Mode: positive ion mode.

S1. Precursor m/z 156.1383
Intense: [58.066 [C3H8N+ loss of C6H10O]; 98.097 [C6H12N+ loss of C3H6O]; 156.138 [precursor]]
Moderate: [114.953]
Faint: [55.055; 67.055; 69.071; 73.077; 74.061 [C3H8NO+ loss of C6H10]; 81.070; 83.086; 96.082 [C6H10N+ loss of C3H8O]; 97.065 [C6H9O+ loss of C3H9N]; 97.077]
ID: Tentatively Triacetonamine, CC1(C)CC(=O)CC(C)(C)N1 (C9H17NO, [M+H]+). Estimated probability 0.65. RT 320 s.
Structure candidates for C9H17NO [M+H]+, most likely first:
- Triacetonamine, CC1(C)CC(=O)CC(C)(C)N1, p=0.65
- none of these, p=0.35

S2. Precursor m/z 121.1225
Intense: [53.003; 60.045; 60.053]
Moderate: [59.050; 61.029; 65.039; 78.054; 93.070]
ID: No annotation. RT 322 s.

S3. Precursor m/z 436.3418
Intense: [110.071; 149.023 [C8H5O3+]]
Moderate: [57.071 [C4H9+]; 71.086 [C5H11+]; 156.077; 167.034 [C8H7O4+]; 170.092]
Faint: [73.029; 89.060; 92.022; 95.061; 95.086 [C7H11+]; 279.159 [C16H23O4+ loss of C10H23N]]
ID: C26H46NO4+; most likely C26H42O4 as [M+NH4]+. No structure assigned. Likely class: Benzene and substituted derivatives. This scan alone may not settle the call. Estimated probability 0.87. RT 323 s.
Structure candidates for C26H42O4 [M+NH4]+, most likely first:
- Dinonyl phthalate, CCCCCCCCCOC(=O)c1ccccc1C(=O)OCCCCCCCCC, p=0.10
- Octyl decyl phthalate, CCCCCCCCCCOC(=O)c1ccccc1C(=O)OCCCCCCCC, p=0.05
- 1-O-heptyl 2-O-undecyl benzene-1,2-dicarboxylate, CCCCCCCCCCCOC(=O)c1ccccc1C(=O)OCCCCCCC, p=0.03
- bis(2-ethylheptyl) benzene-1,2-dicarboxylate, CCCCCC(CC)COC(=O)c1ccccc1C(=O)OCC(CC)CCCCC, p=0.03
- none of these, p=0.79

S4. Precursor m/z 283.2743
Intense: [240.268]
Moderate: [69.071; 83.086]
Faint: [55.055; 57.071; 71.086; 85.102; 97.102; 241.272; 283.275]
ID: C17H35N2O+; most likely C17H34N2O as [M+H]+. No structure assigned. RT 323 s.

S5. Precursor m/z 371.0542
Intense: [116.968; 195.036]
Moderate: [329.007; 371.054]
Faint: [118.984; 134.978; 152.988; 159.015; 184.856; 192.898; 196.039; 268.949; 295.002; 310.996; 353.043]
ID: Likely metal adduct ion. Estimated probability 0.78. RT 324 s.

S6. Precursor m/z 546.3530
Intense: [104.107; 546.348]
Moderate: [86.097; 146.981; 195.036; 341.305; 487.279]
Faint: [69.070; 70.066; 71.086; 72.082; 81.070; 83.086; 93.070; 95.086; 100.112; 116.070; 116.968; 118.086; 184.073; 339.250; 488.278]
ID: By mass alone: 104.107 C5H14NO+, 95.086 C7H11+, 86.097 C5H12N+, 72.082 C4H10N+, 71.086 C5H11+, 70.066 C4H8N+. RT 325 s.

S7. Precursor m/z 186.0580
Intense: [186.058 [precursor]]
Moderate: [106.065 [C7H8N+ loss of CH4O2S]]
Faint: [83.086 [C6H11+ loss of C2HNO2S]; 84.960; 88.022 [C3H6NS+ loss of C5H6O2]; 93.058 [C6H7N+•]; 130.159; 168.047 [C8H10NOS+ loss of H2O]]
ID: Ion formula probably C8H12NO2S+. Estimated probability 0.62. RT 325 s.

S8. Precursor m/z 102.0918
Intense: [59.050 [C3H7O+ loss of C2H5N]; 74.097 [C4H12N+ loss of CO]]
Moderate: [53.003; 58.066 [C3H8N+ loss of C2H4O]; 60.045 [C2H6NO+ loss of C3H6]; 61.029; 72.081 [C4H10N+ loss of CH2O]; 102.092 [precursor]]
Faint: [60.053; 84.089]
ID: Ion formula probably C5H12NO+. Estimated probability 0.90. RT 326 s.

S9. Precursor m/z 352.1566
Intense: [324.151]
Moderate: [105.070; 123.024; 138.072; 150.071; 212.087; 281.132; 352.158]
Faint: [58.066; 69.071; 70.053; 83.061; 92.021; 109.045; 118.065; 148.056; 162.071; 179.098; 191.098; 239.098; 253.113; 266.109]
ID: By mass alone: 118.065 C8H8N+, 105.070 C8H9+, 83.061 C4H7N2+, 69.071 C5H9+, 58.066 C3H8N+. RT 327 s.

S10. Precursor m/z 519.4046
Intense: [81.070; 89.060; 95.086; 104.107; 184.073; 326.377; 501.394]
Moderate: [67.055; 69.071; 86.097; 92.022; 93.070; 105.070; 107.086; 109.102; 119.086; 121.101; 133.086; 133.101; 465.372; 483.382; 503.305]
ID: By mass alone: 133.101 C10H13+, 133.086 C6H13O3+, 121.101 C9H13+, 119.086 C9H11+, 109.102 C8H13+, 107.086 C8H11+, 105.070 C8H9+, 104.107 C5H14NO+, 95.086 C7H11+, 93.070 C7H9+, 89.060 C4H9O2+, 86.097 C5H12N+, 81.070 C6H9+, 69.071 C5H9+, 67.055 C5H7+. RT 327 s.

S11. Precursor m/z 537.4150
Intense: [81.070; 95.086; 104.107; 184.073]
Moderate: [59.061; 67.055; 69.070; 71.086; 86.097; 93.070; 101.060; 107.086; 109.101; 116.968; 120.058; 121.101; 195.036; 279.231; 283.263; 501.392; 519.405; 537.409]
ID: Losses from the precursor: H2O to 519.405. By mass alone: 121.101 C9H13+, 109.101 C8H13+, 107.086 C8H11+, 104.107 C5H14NO+, 101.060 C5H9O2+, 95.086 C7H11+, 93.070 C7H9+, 86.097 C5H12N+, 81.070 C6H9+, 71.086 C5H11+, 69.070 C5H9+, 67.055 C5H7+. RT 327 s.

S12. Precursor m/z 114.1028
Intense: [71.061 [C3H7N2+ loss of C2H5N]; 114.103 [precursor]]
Moderate: [72.081 [C4H10N+ loss of CH2N2]; 88.937; 96.081]
Faint: [55.019; 57.071; 58.066 [C3H8N+ loss of C2H4N2]; 70.066 [C4H8N+ loss of CH4N2]; 72.045; 79.055; 92.022]
ID: C5H12N3+; most likely C5H11N3 as [M+H]+. No structure assigned. Estimated probability 0.73. RT 328 s.

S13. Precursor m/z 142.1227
Intense: [84.081 [C5H10N+ loss of C3H6O]; 142.123 [precursor]]
Moderate: [58.066 [C3H8N+ loss of C5H8O]]
Faint: [60.045 [C2H6NO+ loss of C6H10]; 71.061; 72.045 [C3H6NO+ loss of C5H10]; 83.086 [C6H11+ loss of C2H5NO]; 85.065; 85.085; 100.112 [C6H14N+ loss of C2H2O]]
ID: C8H16NO+; most likely C8H15NO as [M+H]+. No structure assigned. Estimated probability 0.72. RT 328 s.

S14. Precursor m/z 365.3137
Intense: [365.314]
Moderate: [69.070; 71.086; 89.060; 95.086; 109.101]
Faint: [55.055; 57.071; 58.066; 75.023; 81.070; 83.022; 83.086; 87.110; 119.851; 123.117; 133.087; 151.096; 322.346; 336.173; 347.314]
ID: By mass alone: 133.087 C6H13O3+, 123.117 C9H15+, 109.101 C8H13+, 95.086 C7H11+, 89.060 C4H9O2+, 83.086 C6H11+, 81.070 C6H9+, 69.070 C5H9+, 58.066 C3H8N+, 55.055 C4H7+. RT 329 s.

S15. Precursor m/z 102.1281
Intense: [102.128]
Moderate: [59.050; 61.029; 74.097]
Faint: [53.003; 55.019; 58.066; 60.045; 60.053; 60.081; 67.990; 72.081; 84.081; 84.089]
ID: Ion formula probably C6H16N+. RT 330 s.

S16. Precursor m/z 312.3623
Intense: [312.362 [precursor]]
Faint: [54.929; 57.071 [C4H9+]; 58.074; 60.081 [C3H10N+]; 69.070 [C5H9+]; 71.086 [C5H11+]; 76.076; 81.070; 85.102 [C6H13+]; 95.086; 97.102 [C7H13+]; 118.086; 209.117; 268.296; 278.727]
ID: Composition C21H46N+; not identified further. Likely class: Organonitrogen compounds. This scan alone may not settle the call. Estimated probability 0.97. RT 330 s.

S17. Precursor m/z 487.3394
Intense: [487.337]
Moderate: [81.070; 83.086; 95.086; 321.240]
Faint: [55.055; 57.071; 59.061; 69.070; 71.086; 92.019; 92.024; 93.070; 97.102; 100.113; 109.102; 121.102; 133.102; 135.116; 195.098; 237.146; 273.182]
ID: By mass alone: 133.102 C10H13+, 121.102 C9H13+, 109.102 C8H13+, 100.113 C6H14N+, 95.086 C7H11+, 93.070 C7H9+, 92.024 C4H2N3+, 83.086 C6H11+, 81.070 C6H9+, 71.086 C5H11+, 69.070 C5H9+. RT 331 s.

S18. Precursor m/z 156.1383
Intense: [58.066 [C3H8N+ loss of C6H10O]; 98.097 [C6H12N+ loss of C3H6O]; 156.138 [precursor]]
Moderate: [114.953]
Faint: [73.077; 74.061; 81.070 [C6H9+ loss of C3H9NO]; 96.081 [C6H10N+ loss of C3H8O]; 97.066; 97.076; 98.985]
ID: Tentatively Triacetonamine, CC1(C)CC(=O)CC(C)(C)N1 (C9H17NO, [M+H]+). Estimated probability 0.66. RT 332 s.
Structure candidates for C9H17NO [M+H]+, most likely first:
- Triacetonamine, CC1(C)CC(=O)CC(C)(C)N1, p=0.66
- none of these, p=0.34

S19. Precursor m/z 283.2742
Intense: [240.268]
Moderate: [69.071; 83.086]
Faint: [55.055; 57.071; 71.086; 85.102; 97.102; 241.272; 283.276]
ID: C17H35N2O+; most likely C17H34N2O as [M+H]+. No structure assigned. RT 333 s.

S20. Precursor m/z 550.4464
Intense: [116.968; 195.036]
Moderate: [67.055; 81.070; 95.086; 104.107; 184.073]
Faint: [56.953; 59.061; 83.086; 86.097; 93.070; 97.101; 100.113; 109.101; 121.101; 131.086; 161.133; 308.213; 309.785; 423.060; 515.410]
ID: By mass alone: 109.101 C8H13+, 104.107 C5H14NO+, 95.086 C7H11+, 93.070 C7H9+, 86.097 C5H12N+, 81.070 C6H9+, 67.055 C5H7+. RT 333 s.

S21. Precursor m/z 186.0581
Intense: [186.058 [precursor]]
Moderate: [106.065 [C7H8N+ loss of CH4O2S]]
Faint: [69.070; 84.960; 88.022 [C3H6NS+ loss of C5H6O2]; 93.058 [C6H7N+•]; 130.159; 168.047 [C8H10NOS+ loss of H2O]]
ID: Ion formula probably C8H12NO2S+. Estimated probability 0.62. RT 334 s.

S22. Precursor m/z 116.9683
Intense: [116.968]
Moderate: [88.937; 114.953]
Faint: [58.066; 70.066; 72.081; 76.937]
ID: Likely inorganic or metal-containing ion. Estimated probability 0.80. RT 336 s.

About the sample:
Sample origin: Homo sapiens
Acquired on: Q-Exactive MS
Study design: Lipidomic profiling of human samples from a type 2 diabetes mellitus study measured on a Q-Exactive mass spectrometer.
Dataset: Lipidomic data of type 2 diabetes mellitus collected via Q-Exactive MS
